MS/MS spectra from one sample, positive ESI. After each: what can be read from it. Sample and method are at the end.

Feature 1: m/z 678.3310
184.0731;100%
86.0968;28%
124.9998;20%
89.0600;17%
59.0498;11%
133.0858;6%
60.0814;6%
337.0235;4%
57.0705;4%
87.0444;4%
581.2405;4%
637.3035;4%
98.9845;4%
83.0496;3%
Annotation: By mass alone: 89.0600 C4H9O2+, 86.0968 C5H12N+, 60.0814 C3H10N+, 59.0498 C3H7O+. Often a marker: 89.0600 (polyethylene glycol unit); isomers are possible. No formula scored well. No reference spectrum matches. RT 513 s.

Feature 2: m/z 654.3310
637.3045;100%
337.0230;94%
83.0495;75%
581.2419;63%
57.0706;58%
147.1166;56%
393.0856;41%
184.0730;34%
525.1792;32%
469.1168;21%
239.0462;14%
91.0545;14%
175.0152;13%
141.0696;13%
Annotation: Best ion formula, uncertain: C33H54NO8P2+. RT 512 s.
Peak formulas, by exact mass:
637.3045 = C33H51O8P2+ (NH3 lost)
581.2419 = C29H43O8P2+ (C4H11N lost)
525.1792 = C25H35O8P2+
469.1168 = C21H27O8P2+
393.0856 = C15H23O8P2+
175.0152 = C6H8O4P+
147.1166 = C11H15+
141.0696 = C11H9+
91.0545 = C7H7+
83.0495 = C5H7O+
57.0706 = C4H9+

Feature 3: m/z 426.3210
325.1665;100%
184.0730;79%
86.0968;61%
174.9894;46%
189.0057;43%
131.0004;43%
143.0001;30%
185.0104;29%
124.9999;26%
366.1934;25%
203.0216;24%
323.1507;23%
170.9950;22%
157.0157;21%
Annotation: By mass alone: 86.0968 C5H12N+. No formula scored well. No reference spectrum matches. RT 473 s.

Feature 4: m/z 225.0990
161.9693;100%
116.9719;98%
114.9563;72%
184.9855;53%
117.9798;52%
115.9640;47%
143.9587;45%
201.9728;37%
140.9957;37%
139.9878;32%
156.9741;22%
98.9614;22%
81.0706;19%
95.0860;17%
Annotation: Reads as inorganic or metal-containing ion. This scan alone may not settle the call. RT 509 s.

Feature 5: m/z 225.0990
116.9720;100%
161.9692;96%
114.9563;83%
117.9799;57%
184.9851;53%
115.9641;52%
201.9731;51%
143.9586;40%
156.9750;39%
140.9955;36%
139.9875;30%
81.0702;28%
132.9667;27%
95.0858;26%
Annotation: Reads as inorganic or metal-containing ion. This scan alone may not settle the call. RT 472 s.

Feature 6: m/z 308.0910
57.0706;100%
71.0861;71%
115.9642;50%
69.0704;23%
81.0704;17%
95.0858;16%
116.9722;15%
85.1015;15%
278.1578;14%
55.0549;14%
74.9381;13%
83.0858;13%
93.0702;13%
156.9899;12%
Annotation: By mass alone: 95.0858 C7H11+, 93.0702 C7H9+, 85.1015 C6H13+, 83.0858 C6H11+, 81.0704 C6H9+, 71.0861 C5H11+, 69.0704 C5H9+, 57.0706 C4H9+, 55.0549 C4H7+. No formula scored well. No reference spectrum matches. RT 486 s.

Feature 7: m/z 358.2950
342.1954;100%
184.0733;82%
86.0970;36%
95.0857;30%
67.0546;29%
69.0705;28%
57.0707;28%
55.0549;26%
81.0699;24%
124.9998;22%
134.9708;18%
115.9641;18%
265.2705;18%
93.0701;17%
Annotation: By mass alone: 95.0857 C7H11+, 93.0701 C7H9+, 86.0970 C5H12N+, 81.0699 C6H9+, 69.0705 C5H9+, 67.0546 C5H7+, 57.0707 C4H9+, 55.0549 C4H7+. No formula scored well. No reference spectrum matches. RT 508 s.

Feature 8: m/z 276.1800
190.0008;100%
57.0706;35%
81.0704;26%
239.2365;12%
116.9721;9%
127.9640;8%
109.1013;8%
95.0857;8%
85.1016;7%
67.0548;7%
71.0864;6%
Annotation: Best ion formula, uncertain: C13H26NO5+. This scan alone may not settle the call. Much of the strong signal is not assigned to this ion. RT 483 s.

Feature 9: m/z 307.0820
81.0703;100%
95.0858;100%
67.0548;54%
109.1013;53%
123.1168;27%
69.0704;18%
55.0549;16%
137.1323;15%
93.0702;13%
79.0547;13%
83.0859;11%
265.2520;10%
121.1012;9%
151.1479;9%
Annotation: Tentative formulas, best first: C15H15O7+ (score 0.63, explains 85%). Under C15H15O7+: fragment formulas: 95.0858 C7H11+, 93.0702 C7H9+, 81.0703 C6H9+, 79.0547 C6H7+, 69.0704 C5H9+, 67.0548 C5H7+, 55.0549 C4H7+. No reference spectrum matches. RT 491 s.

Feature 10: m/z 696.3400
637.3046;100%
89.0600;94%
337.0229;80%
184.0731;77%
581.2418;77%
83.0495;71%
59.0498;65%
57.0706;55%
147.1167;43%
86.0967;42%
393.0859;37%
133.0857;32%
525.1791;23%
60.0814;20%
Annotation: By mass alone: 89.0600 C4H9O2+, 86.0967 C5H12N+, 60.0814 C3H10N+, 59.0498 C3H7O+, 57.0706 C4H9+. Often a marker: 89.0600 (polyethylene glycol unit); isomers are possible. Tentative formulas, best first: C38H50NO11+ (score 0.13, explains 97%). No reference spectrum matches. RT 511 s.

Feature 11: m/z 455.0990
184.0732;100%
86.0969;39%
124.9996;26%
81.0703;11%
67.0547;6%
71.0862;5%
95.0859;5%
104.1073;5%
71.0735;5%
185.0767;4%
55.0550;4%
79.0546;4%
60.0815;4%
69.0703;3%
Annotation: By mass alone: 86.0969 C5H12N+, 81.0703 C6H9+, 67.0547 C5H7+. No formula scored well. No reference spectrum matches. RT 481 s.

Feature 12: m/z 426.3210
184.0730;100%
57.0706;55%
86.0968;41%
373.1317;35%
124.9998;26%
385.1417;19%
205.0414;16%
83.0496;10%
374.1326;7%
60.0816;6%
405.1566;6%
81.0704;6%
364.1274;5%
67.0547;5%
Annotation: By mass alone: 86.0968 C5H12N+, 81.0704 C6H9+, 67.0547 C5H7+, 60.0816 C3H10N+, 57.0706 C4H9+. No formula scored well. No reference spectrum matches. RT 505 s.

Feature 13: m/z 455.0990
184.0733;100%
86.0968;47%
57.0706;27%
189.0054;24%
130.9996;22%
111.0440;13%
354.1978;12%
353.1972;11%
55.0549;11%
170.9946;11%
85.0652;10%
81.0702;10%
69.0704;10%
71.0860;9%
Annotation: By mass alone: 86.0968 C5H12N+, 81.0702 C6H9+, 71.0860 C5H11+, 69.0704 C5H9+, 57.0706 C4H9+, 55.0549 C4H7+. No formula scored well. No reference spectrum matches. RT 507 s.

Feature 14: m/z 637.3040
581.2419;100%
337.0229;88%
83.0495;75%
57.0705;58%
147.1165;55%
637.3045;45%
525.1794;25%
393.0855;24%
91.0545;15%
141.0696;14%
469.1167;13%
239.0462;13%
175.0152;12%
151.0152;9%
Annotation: Best ion formula, uncertain: C33H51O8P2+. RT 513 s.
Peak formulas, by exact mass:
637.3045 = C33H51O8P2+ (precursor)
581.2419 = C29H43O8P2+ (C4H8 lost)
525.1794 = C25H35O8P2+
469.1167 = C21H27O8P2+
393.0855 = C15H23O8P2+
175.0152 = C6H8O4P+
151.0152 = C4H8O4P+
147.1165 = C11H15+
141.0696 = C11H9+
91.0545 = C7H7+
83.0495 = C5H7O+
57.0705 = C4H9+

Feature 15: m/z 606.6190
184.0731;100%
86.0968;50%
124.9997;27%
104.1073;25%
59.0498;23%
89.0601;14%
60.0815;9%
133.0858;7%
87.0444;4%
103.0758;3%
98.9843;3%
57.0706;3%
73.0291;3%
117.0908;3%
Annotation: By mass alone: 104.1073 C5H14NO+, 89.0601 C4H9O2+, 86.0968 C5H12N+, 60.0815 C3H10N+, 59.0498 C3H7O+. Often a marker: 104.1073 (choline); isomers are possible. No formula scored well. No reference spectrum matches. RT 515 s.

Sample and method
Species: Papio
MS platform: Q Exactive
Preparation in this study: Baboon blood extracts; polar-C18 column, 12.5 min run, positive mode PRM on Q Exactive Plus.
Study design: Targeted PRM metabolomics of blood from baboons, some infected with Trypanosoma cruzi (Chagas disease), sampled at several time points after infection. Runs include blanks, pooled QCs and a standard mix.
Material: blood
Method: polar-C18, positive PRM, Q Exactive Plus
Dataset: Massive UTEP BB Pos PRM 04192019
